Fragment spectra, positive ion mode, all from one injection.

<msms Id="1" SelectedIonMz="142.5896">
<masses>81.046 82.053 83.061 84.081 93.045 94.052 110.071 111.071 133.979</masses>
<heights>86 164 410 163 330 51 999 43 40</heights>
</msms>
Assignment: Unknown. Eluted at 0.2 min.

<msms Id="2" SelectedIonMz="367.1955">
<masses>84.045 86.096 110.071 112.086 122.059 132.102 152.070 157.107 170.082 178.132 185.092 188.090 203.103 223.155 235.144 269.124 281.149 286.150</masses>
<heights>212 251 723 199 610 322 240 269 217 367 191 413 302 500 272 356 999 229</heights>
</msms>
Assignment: Tentative formulas, best first: C17H27N4O5+ (score 0.08, explains 96%). By mass alone: 86.096 C5H12N+, 84.045 C4H6NO+. Eluted at 0.7 min.

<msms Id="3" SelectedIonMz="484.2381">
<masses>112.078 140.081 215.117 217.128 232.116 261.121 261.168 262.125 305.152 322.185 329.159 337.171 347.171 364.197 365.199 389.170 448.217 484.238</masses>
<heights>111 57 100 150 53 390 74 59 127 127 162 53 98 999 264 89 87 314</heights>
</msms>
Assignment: Tentative composition C21H34N5O8+. Eluted at 1.2 min.

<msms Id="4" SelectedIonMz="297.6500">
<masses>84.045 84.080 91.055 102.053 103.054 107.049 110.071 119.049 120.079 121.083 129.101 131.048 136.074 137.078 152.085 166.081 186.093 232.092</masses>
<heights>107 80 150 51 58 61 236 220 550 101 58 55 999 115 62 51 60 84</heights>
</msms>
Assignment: By mass alone: 84.080 C5H10N+, 84.045 C4H6NO+. Eluted at 1.5 min.

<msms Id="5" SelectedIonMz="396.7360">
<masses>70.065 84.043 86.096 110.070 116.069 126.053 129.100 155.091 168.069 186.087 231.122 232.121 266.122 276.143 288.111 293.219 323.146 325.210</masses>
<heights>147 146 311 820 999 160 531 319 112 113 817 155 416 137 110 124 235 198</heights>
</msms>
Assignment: By mass alone: 116.069 C5H10NO2+, 86.096 C5H12N+, 70.065 C4H8N+. Eluted at 2.1 min.

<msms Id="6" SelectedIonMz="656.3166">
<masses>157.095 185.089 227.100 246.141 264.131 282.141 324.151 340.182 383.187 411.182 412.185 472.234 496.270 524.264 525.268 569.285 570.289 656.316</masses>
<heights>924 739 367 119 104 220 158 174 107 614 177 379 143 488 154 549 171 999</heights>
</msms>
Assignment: Assigned ions: 569.285 C25H41N6O9+, 264.131 C13H18N3O3+. Tentatively CCC(C)C(NC(=O)C(CCC(=O)O)NC(=O)C1CCCN1C(=O)C1CCCN1C(=O)C(N)CO)C(=O)NC(CC(N)=O)C(=O)O or a related isomer (C28H45N7O11, [M+H]+). Class: Polypeptides. Eluted at 2.3 min.
Candidates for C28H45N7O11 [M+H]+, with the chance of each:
CCC(C)C(NC(=O)C(CCC(=O)O)NC(=O)C1CCCN1C(=O)C1CCCN1C(=O)C(N)CO)C(=O)NC(CC(N)=O)C(=O)O (28%)
none of these (72%)

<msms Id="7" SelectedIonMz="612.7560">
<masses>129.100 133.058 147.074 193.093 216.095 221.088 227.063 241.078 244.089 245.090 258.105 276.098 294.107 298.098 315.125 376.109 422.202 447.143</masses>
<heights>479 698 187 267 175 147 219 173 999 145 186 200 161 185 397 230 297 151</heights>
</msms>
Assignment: By mass alone: 147.074 C5H11N2O3+. Eluted at 2.6 min.

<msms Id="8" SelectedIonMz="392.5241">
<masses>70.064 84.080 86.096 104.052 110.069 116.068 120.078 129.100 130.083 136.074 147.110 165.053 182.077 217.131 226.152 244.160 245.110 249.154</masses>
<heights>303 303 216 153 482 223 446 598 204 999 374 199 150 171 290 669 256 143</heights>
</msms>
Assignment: By mass alone: 86.096 C5H12N+, 84.080 C5H10N+, 70.064 C4H8N+. Eluted at 2.6 min.

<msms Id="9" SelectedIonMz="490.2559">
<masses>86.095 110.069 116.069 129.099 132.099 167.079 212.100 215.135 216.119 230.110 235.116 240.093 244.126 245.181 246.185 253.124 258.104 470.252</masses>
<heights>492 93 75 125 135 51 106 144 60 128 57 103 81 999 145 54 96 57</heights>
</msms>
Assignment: By mass alone: 116.069 C5H10NO2+, 86.095 C5H12N+. Eluted at 2.6 min.

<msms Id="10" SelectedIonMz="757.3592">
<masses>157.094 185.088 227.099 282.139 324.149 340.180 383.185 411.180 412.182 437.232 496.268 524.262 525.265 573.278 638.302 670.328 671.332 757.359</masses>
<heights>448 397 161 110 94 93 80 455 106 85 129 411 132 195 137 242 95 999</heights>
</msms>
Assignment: No annotation. Eluted at 2.7 min.

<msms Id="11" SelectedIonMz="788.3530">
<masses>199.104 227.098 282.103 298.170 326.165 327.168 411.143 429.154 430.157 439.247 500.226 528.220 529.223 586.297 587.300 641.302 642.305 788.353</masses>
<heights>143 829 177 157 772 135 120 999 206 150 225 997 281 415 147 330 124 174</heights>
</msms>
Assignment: Tentative composition C38H51N7NaO10+. Eluted at 2.8 min.

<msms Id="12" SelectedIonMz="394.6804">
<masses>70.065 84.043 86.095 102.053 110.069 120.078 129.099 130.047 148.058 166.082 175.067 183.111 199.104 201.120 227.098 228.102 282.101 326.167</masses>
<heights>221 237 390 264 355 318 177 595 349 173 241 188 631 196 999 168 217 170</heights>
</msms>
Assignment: By mass alone: 102.053 C4H8NO2+, 86.095 C5H12N+, 70.065 C4H8N+. Eluted at 2.8 min.

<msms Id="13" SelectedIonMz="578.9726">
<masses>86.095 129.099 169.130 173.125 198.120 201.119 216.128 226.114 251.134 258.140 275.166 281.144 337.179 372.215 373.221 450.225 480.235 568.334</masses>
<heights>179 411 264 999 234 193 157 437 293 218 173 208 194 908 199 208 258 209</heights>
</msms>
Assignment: By mass alone: 86.095 C5H12N+. Eluted at 2.9 min.

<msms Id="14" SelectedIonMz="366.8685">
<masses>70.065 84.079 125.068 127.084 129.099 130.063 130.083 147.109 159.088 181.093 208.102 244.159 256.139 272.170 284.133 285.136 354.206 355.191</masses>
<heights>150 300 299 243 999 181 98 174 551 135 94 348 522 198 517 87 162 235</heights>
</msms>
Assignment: By mass alone: 84.079 C5H10N+, 70.065 C4H8N+. Eluted at 3.0 min.

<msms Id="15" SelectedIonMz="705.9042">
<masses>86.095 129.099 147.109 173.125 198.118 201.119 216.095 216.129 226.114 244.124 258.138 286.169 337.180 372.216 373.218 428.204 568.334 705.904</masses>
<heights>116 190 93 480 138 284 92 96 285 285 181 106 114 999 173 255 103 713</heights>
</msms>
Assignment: By mass alone: 86.095 C5H12N+. Eluted at 3.0 min.

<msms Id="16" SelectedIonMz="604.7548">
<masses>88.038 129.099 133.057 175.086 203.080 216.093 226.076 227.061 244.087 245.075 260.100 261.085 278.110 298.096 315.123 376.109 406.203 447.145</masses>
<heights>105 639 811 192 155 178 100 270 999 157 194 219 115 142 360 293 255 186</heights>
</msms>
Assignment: By mass alone: 88.038 C3H6NO2+. Eluted at 3.0 min.

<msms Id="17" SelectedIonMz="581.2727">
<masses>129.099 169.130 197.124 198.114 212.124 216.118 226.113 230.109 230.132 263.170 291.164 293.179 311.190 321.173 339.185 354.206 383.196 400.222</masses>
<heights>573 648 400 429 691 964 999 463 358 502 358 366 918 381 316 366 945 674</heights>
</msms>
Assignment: No annotation. Eluted at 3.1 min.

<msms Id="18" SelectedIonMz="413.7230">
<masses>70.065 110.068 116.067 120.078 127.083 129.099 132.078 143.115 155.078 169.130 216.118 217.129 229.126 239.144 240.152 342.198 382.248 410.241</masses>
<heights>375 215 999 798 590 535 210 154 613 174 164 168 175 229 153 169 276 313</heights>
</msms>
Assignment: By mass alone: 70.065 C4H8N+. Eluted at 3.2 min.

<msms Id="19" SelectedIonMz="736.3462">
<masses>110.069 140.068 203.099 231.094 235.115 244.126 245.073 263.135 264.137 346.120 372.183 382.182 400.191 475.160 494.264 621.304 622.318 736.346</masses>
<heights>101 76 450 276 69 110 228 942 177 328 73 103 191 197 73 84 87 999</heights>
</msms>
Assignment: Tentative composition C31H51N7NaO12+. This ion alone may not settle the call. Eluted at 3.3 min.

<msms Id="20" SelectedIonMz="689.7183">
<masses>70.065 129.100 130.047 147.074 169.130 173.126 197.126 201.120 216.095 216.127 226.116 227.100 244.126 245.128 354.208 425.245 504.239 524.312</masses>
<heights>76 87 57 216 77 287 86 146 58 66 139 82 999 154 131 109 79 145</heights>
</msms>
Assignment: By mass alone: 147.074 C5H11N2O3+, 70.065 C4H8N+. Eluted at 3.3 min.

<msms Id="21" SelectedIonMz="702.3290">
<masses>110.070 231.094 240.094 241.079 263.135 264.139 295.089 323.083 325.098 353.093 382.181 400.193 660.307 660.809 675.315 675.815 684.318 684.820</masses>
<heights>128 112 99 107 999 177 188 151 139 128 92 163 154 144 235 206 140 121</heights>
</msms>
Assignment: Mass differences fit H2O to 684.318, HCN to 675.315. Eluted at 3.3 min.

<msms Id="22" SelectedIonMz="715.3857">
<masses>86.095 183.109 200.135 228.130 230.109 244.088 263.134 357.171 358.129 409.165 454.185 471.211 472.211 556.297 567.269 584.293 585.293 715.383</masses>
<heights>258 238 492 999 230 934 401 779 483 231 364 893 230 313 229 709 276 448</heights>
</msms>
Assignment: By mass alone: 86.095 C5H12N+. Eluted at 3.4 min.

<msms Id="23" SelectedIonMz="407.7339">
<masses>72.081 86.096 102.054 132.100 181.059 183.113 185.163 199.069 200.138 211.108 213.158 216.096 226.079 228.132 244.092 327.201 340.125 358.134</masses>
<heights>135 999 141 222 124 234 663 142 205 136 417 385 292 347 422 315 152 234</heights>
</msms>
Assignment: By mass alone: 102.054 C4H8NO2+, 86.096 C5H12N+, 72.081 C4H10N+. Eluted at 3.5 min.

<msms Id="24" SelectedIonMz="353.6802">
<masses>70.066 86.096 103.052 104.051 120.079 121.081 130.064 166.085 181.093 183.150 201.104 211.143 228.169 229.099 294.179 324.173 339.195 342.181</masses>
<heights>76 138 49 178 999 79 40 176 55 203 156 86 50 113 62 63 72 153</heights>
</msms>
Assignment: By mass alone: 86.096 C5H12N+, 70.066 C4H8N+. Eluted at 3.6 min.

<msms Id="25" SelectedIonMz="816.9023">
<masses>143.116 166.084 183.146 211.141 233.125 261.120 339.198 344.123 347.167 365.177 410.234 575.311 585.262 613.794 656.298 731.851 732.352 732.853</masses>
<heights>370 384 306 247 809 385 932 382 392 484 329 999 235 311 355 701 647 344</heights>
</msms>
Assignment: Unknown. Eluted at 3.7 min.

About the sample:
Organism or sample type: Mus musculus
MS platform: impact
Method: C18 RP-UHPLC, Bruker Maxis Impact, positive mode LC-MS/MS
